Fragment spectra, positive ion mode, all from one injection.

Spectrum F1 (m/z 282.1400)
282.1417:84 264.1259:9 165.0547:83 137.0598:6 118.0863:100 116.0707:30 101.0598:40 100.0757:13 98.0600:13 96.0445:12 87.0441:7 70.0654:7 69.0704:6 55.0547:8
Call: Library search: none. Formula: undetermined. Small ions: 70.0654 C4H8N+, 69.0704 C5H9+, 55.0547 C4H7+. RT 82 s.

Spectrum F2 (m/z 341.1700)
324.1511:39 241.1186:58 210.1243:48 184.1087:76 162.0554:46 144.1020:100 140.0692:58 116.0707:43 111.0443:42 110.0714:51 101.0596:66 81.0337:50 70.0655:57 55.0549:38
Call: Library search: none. Formula: undetermined. Small ions: 116.0707 C5H10NO2+, 70.0655 C4H8N+, 55.0549 C4H7+. RT 45 s.

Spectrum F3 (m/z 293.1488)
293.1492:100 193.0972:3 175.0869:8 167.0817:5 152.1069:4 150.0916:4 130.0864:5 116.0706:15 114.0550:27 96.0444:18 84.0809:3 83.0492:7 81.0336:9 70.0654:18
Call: Tentative composition C15H21N2O4+. This scan alone may not settle the call. Confidence 0.72. RT 52 s.

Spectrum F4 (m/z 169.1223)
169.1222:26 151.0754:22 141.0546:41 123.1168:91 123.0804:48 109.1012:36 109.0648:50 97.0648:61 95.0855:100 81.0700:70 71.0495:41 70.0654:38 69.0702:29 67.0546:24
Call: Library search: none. Formula: undetermined. Precursor loses CH2O2 to 123.1168, C2H6O to 123.0804, C2H4O2 to 109.1012. Small ions: 123.1168 C9H15+, 109.1012 C8H13+, 95.0855 C7H11+, 81.0700 C6H9+, 69.0702 C5H9+, 67.0546 C5H7+. RT 78 s.

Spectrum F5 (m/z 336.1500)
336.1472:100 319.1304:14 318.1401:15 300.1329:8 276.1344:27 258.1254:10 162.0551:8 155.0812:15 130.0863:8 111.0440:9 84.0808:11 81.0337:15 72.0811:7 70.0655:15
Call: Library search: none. Formula: undetermined. Precursor loses H2O to 318.1401. Small ions: 84.0808 C5H10N+, 72.0811 C4H10N+, 70.0655 C4H8N+. RT 42 s.

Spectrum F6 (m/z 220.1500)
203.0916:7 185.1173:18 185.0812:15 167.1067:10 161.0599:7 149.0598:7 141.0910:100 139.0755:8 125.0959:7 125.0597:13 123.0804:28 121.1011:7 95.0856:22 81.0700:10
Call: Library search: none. Formula: undetermined. RT 70 s.

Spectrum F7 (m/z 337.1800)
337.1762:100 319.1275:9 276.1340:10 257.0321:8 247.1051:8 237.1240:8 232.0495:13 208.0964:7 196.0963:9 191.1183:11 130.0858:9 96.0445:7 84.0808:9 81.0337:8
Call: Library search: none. Formula: undetermined. Small ions: 84.0808 C5H10N+. RT 46 s.

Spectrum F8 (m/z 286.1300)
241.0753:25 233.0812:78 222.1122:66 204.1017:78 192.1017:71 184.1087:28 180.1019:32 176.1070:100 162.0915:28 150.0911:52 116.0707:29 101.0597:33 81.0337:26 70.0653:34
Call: Tentative composition C13H20NO6+. This scan alone may not settle the call. Confidence 0.63. RT 77 s.

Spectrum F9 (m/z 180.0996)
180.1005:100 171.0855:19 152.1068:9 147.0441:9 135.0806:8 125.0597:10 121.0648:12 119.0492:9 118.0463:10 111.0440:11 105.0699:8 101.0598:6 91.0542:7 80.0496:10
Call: Ion formula C8H15NNaO2+; adduct and structure open. This ion alone may not settle the call. RT 57 s.

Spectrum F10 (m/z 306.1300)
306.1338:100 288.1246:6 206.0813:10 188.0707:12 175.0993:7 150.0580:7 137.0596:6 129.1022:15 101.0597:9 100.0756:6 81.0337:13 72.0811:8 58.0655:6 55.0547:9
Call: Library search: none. Formula: undetermined. Small ions: 72.0811 C4H10N+, 58.0655 C3H8N+, 55.0547 C4H7+. RT 65 s.

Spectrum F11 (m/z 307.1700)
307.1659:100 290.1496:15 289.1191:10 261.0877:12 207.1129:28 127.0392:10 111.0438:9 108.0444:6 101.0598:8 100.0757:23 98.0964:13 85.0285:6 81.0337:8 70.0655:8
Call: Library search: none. Formula: undetermined. Small ions: 98.0964 C6H12N+, 85.0285 C4H5O2+, 70.0655 C4H8N+. RT 42 s.

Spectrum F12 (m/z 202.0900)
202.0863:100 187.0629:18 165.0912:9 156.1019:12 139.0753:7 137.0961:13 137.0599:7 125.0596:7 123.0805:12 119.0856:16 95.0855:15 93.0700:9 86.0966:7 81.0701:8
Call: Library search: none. Formula: undetermined. Small ions: 95.0855 C7H11+, 93.0700 C7H9+, 86.0966 C5H12N+, 81.0701 C6H9+. RT 78 s.

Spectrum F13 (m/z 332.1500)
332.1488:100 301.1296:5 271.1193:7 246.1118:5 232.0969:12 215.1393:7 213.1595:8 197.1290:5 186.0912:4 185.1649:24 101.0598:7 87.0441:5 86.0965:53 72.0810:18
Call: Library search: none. Formula: undetermined. Small ions: 87.0441 C4H7O2+, 86.0965 C5H12N+, 72.0810 C4H10N+. RT 41 s.

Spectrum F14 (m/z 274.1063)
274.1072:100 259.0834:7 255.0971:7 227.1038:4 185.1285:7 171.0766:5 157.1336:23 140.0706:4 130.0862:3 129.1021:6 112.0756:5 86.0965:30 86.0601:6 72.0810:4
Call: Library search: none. Formula: undetermined. Small ions: 86.0965 C5H12N+, 86.0601 C4H8NO+, 72.0810 C4H10N+. RT 40 s.

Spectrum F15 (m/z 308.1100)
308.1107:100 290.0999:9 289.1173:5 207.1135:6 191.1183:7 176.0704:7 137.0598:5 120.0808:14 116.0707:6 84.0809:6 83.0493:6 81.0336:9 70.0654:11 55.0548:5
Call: Tentative composition C13H19NNaO6+. This ion alone may not settle the call. Confidence 0.83. RT 77 s.

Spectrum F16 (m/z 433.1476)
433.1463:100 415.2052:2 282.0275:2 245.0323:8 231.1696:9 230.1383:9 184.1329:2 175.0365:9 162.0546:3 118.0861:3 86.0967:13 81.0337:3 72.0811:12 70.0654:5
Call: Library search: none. Formula: undetermined. Small ions: 118.0861 C5H12NO2+, 86.0967 C5H12N+, 72.0811 C4H10N+, 70.0654 C4H8N+. RT 54 s.

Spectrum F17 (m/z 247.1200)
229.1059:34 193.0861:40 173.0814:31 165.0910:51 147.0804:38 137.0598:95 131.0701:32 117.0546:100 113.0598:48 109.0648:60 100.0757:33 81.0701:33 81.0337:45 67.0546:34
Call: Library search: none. Formula: undetermined. Small ions: 81.0701 C6H9+, 67.0546 C5H7+. RT 81 s.

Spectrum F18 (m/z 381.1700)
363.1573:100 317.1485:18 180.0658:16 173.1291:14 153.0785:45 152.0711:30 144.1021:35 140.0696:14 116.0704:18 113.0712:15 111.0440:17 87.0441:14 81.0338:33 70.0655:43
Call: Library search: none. Formula: undetermined. Small ions: 152.0711 C8H10NO2+, 116.0704 C5H10NO2+, 113.0712 C5H9N2O+, 87.0441 C4H7O2+, 70.0655 C4H8N+. RT 74 s.

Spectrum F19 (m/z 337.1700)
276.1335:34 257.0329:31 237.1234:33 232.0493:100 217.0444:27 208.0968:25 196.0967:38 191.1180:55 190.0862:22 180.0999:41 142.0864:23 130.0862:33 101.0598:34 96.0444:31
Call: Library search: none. Formula: undetermined. RT 63 s.

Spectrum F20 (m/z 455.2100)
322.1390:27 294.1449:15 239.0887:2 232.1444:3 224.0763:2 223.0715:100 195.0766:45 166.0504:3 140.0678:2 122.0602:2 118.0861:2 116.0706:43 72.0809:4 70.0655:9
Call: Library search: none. Formula: undetermined. Small ions: 116.0706 C5H10NO2+, 70.0655 C4H8N+. RT 73 s.

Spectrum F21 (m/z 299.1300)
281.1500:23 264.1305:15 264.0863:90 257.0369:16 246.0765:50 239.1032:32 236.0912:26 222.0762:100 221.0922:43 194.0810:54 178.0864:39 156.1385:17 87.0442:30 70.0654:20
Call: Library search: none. Formula: undetermined. Small ions: 87.0442 C4H7O2+, 70.0654 C4H8N+. RT 59 s.

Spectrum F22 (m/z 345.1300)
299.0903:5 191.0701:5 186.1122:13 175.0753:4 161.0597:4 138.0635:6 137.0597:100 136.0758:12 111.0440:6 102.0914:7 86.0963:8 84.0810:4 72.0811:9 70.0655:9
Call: Fragment formulas: 299.0903 C17H15O5+, 191.0701 C11H11O3+, 175.0753 C11H11O2+, 161.0597 C10H9O2+, 137.0597 C8H9O2+, 111.0440 C6H7O2+. Ion C19H21O6+, likely [M+H]+ of C19H20O6; structure open. Confidence 0.74. RT 79 s.

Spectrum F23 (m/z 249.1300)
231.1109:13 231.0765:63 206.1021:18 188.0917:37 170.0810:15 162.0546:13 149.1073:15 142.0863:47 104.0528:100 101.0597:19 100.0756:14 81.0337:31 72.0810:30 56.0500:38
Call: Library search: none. Formula: undetermined. RT 40 s.

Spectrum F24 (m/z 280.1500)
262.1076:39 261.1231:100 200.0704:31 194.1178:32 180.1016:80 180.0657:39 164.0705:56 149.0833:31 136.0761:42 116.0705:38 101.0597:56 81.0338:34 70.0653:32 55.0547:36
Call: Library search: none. Formula: undetermined. Small ions: 116.0705 C5H10NO2+, 70.0653 C4H8N+, 55.0547 C4H7+. RT 54 s.

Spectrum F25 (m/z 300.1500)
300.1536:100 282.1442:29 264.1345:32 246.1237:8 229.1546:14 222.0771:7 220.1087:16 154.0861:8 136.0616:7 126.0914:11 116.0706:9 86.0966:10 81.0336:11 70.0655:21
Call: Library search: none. Formula: undetermined. Small ions: 86.0966 C5H12N+, 70.0655 C4H8N+. RT 63 s.

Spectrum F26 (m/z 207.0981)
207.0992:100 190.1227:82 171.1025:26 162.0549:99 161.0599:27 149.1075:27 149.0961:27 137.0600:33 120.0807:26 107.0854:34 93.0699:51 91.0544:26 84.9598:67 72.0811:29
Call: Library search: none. Formula: undetermined. Small ions: 107.0854 C8H11+, 93.0699 C7H9+, 72.0811 C4H10N+. RT 76 s.

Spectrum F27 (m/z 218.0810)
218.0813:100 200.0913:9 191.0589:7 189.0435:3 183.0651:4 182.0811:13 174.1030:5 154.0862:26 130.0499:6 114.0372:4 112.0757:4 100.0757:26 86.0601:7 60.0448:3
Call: Tentative composition C12H12NO3+. This ion alone may not settle the call. RT 41 s.

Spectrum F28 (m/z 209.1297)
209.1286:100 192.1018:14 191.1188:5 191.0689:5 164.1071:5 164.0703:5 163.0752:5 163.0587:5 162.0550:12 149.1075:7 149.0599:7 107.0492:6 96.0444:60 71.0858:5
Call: Tentative composition C11H17N2O2+. This scan alone may not settle the call. Confidence 0.60. RT 64 s.

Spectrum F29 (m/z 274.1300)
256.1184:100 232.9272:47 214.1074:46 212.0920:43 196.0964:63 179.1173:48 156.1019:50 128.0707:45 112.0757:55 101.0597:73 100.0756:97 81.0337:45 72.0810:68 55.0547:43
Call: Tentative composition C12H20NO6+. This scan alone may not settle the call. Confidence 0.81. RT 71 s.

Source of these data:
Sample origin: Homo sapiens
MS platform: Q Exactive
Clinical group: healthy
Extract: ethanol-water (9:1)
Material: feces
Method: C18 positive ESI, Q Exactive
Dataset: Amerindians UrbanizationGradient
